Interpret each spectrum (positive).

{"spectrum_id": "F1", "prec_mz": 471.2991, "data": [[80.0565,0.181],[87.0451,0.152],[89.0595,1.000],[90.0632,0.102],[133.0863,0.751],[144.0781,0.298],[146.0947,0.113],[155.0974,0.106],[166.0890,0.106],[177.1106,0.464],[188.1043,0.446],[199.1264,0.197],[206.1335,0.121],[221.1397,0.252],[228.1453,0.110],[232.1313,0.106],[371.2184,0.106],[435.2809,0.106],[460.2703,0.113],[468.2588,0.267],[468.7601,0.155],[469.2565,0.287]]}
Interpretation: Ion formula probably C21H44NO10+. What was isolated is the M+1 isotope of that ion. RT = 3.6 min

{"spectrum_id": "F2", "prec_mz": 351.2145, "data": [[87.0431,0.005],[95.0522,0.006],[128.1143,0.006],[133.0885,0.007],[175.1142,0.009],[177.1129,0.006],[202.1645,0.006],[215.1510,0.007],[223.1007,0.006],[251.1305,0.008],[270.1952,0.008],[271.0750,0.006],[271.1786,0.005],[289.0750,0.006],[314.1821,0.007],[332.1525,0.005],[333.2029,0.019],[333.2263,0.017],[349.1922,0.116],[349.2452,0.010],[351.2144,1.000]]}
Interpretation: Ion formula probably C20H31O5+. A better scan would help confirm this. RT = 3.6 min

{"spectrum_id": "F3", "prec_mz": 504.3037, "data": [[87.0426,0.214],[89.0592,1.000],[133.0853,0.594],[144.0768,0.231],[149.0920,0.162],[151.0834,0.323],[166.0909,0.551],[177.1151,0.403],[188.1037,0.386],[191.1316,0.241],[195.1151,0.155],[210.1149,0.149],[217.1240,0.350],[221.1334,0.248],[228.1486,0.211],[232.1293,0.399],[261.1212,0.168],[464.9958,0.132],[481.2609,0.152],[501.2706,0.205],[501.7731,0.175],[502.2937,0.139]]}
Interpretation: Ion formula probably C21H46NO12+. A better scan would help confirm this. RT = 3.6 min

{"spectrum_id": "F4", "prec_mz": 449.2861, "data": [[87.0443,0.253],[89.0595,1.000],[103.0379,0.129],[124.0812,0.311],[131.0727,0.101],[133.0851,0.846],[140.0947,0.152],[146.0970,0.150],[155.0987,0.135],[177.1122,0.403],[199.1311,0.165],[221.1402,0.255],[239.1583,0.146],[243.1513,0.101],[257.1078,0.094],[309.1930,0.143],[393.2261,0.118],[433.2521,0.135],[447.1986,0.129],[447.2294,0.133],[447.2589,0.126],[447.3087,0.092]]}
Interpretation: Small ions: 89.0595 C4H9O2+, 87.0443 C4H7O2+. Possible markers: 89.0595 (polyethylene glycol unit). No confident formula. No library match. RT = 3.6 min

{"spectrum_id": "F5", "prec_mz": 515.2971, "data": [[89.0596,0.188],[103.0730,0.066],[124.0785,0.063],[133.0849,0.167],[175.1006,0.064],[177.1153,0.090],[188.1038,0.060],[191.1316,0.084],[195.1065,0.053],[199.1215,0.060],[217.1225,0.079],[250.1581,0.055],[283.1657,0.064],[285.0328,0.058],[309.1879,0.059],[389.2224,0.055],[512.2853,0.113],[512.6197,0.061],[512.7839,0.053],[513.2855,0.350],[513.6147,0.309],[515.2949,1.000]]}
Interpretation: Small ions: 89.0596 C4H9O2+. Possible markers: 89.0596 (polyethylene glycol unit). No confident formula. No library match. RT = 3.7 min

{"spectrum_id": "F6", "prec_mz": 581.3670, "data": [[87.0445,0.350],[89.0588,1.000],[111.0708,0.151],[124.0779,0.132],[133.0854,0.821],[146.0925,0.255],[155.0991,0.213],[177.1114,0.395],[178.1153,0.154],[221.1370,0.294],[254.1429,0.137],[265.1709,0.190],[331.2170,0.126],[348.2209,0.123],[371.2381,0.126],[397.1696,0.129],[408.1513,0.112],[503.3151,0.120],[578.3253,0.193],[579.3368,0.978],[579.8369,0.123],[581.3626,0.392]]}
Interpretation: Ion formula probably C32H53O9+. RT = 3.8 min

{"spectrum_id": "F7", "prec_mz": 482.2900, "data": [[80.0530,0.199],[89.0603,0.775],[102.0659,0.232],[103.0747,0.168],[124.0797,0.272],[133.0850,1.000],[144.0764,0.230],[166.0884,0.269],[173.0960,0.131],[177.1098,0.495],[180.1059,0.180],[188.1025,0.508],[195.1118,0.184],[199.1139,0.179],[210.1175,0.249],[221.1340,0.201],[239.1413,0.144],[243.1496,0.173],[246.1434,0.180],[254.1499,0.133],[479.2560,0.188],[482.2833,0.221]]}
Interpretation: Small ions: 144.0764 C5H10N3O2+, 102.0659 C3H8N3O+, 89.0603 C4H9O2+. Possible markers: 89.0603 (polyethylene glycol unit). No confident formula. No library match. RT = 3.6 min

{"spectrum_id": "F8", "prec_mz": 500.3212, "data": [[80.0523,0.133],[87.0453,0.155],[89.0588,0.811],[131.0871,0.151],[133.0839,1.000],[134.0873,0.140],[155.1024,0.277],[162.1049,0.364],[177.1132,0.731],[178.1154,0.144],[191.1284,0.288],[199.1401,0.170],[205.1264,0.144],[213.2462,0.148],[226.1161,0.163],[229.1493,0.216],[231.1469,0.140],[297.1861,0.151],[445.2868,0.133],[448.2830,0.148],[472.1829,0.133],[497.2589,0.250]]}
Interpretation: Ion formula probably C26H46NO8+. A better scan would help confirm this. RT = 3.8 min

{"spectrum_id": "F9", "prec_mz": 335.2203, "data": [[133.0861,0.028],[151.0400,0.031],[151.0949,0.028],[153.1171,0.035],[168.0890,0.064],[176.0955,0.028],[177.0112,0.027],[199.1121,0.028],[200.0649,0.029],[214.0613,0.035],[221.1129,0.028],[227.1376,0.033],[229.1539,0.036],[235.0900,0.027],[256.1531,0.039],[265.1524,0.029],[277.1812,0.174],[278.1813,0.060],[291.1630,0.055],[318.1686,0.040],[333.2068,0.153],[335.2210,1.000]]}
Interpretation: The ion is C20H31O4+. A better scan would help confirm this. RT = 3.7 min

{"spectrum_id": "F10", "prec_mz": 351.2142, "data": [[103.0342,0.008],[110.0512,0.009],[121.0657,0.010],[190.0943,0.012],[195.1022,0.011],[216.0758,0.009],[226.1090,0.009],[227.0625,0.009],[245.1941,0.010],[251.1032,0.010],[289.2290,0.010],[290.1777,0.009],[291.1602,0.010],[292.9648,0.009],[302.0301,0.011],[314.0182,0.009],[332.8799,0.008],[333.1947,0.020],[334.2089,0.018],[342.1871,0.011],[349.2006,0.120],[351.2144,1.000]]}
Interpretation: Ion formula probably C18H32NaO5+. A better scan would help confirm this. RT = 3.6 min

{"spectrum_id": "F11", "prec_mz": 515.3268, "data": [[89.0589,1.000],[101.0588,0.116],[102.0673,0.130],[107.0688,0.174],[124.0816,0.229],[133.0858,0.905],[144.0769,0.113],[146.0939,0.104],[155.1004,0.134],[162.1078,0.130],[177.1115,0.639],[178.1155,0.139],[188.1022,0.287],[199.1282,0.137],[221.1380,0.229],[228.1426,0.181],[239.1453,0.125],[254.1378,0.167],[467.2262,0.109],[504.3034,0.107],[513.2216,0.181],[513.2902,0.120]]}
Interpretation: Small ions: 89.0589 C4H9O2+. Possible markers: 89.0589 (polyethylene glycol unit). No confident formula. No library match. RT = 3.7 min

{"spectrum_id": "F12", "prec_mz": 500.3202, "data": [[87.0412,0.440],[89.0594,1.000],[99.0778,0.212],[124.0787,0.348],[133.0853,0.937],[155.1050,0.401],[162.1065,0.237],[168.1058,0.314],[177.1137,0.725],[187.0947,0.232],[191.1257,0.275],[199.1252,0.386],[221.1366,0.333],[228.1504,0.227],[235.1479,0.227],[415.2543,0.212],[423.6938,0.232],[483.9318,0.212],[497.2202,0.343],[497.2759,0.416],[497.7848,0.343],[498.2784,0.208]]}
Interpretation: Ion formula probably C26H46NO8+. A better scan would help confirm this. RT = 3.8 min

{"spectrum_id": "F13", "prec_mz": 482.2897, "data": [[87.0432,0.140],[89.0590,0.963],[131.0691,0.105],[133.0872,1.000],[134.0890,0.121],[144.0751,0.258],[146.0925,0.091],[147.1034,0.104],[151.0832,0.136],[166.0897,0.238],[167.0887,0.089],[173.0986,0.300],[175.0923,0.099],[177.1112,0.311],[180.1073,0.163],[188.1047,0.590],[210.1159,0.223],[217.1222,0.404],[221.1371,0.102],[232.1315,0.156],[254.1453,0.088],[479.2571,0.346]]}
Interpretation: Ion formula probably C29H40NO5+. RT = 3.6 min.
Peak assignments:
  217.1222 = C14H17O2+
  147.1034 = C10H13N+•
  131.0691 = C6H11O3+
  87.0432 = C4H7O2+

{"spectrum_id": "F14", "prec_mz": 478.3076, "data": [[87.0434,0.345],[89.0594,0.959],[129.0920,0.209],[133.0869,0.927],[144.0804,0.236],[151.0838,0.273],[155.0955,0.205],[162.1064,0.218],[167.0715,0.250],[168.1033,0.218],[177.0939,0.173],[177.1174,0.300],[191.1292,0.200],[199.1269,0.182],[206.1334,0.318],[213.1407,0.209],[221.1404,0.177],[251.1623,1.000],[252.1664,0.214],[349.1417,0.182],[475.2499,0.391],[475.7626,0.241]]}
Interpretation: Small ions: 144.0804 C10H10N+, 89.0594 C4H9O2+, 87.0434 C4H7O2+. Possible markers: 89.0594 (polyethylene glycol unit). No confident formula. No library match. RT = 3.8 min

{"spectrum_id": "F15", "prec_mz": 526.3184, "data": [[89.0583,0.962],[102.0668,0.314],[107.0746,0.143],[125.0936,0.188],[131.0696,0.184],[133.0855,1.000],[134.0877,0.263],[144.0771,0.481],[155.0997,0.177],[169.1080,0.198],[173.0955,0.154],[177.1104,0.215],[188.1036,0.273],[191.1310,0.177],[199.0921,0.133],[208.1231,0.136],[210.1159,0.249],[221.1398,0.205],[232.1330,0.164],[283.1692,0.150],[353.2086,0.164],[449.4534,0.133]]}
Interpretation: Small ions: 169.1080 C7H13N4O+. No confident formula. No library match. RT = 3.7 min

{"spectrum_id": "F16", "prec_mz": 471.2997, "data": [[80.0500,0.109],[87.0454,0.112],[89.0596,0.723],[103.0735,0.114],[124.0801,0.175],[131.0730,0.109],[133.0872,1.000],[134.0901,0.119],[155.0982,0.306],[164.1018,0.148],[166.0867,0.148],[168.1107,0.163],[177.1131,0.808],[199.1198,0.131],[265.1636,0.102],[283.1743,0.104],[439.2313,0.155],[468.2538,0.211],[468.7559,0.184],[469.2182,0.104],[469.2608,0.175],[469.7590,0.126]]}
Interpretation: Small ions: 166.0867 C9H12NO2+, 89.0596 C4H9O2+, 80.0500 C5H6N+. Possible markers: 89.0596 (polyethylene glycol unit). No confident formula. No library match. RT = 3.6 min

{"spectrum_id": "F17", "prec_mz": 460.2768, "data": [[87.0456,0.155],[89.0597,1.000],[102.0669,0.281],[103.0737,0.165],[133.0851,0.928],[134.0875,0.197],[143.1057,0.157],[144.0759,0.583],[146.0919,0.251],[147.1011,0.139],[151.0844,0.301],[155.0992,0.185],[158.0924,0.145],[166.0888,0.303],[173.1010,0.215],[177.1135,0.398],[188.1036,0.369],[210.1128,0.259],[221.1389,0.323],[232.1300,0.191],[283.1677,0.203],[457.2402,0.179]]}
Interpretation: Small ions: 146.0919 C5H12N3O2+, 144.0759 C5H10N3O2+, 89.0597 C4H9O2+. Possible markers: 89.0597 (polyethylene glycol unit). No confident formula. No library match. RT = 3.6 min

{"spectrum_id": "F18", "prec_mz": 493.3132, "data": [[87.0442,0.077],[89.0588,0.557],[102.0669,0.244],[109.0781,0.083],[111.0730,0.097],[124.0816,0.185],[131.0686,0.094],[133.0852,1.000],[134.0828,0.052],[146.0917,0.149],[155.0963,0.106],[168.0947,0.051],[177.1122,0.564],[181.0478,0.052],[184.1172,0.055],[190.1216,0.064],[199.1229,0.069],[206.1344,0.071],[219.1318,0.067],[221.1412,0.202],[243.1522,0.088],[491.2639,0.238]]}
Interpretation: Small ions: 146.0917 C5H12N3O2+, 87.0442 C4H7O2+. No confident formula. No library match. RT = 3.7 min

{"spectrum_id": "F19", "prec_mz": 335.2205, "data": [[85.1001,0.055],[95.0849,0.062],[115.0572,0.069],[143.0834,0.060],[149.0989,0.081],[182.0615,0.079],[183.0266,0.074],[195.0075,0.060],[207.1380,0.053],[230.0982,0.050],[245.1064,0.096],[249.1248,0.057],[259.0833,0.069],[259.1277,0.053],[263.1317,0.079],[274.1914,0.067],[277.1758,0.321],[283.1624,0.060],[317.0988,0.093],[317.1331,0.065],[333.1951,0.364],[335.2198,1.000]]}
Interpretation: Ion formula probably C20H31O4+. A better scan would help confirm this. RT = 3.8 min

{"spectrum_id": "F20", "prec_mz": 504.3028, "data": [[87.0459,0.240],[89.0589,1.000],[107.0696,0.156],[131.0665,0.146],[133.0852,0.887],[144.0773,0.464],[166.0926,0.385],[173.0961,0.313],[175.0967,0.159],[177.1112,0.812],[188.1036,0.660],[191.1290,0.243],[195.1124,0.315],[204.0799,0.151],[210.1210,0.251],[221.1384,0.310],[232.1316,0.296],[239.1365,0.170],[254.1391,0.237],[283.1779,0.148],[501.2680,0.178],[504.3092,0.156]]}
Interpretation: Ion formula probably C21H46NO12+. A better scan would help confirm this. RT = 3.6 min.
Peak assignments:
  254.1391 = C13H20NO4+
  221.1384 = C10H21O5+
  204.0799 = C15H10N+
  175.0967 = C8H15O4+
  173.0961 = C12H13O+
  107.0696 = C4H11O3+
  89.0589 = C4H9O2+

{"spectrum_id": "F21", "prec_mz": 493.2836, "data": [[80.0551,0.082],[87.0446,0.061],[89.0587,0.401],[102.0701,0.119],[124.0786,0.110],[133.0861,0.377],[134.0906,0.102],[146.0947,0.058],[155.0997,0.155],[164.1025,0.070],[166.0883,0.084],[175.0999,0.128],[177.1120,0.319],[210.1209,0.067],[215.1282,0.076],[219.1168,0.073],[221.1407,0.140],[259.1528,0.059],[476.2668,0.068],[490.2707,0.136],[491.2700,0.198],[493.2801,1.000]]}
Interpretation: Small ions: 87.0446 C4H7O2+. No confident formula. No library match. RT = 3.6 min

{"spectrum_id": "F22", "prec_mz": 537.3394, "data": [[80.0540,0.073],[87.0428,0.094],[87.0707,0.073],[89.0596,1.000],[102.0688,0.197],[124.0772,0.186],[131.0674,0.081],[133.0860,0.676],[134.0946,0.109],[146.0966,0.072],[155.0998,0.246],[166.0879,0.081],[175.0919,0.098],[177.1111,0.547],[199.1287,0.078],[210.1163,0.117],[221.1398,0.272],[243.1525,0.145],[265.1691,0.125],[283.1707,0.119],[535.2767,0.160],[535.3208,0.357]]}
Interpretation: Ion formula probably C27H54O6PS+. A better scan would help confirm this. RT = 3.7 min
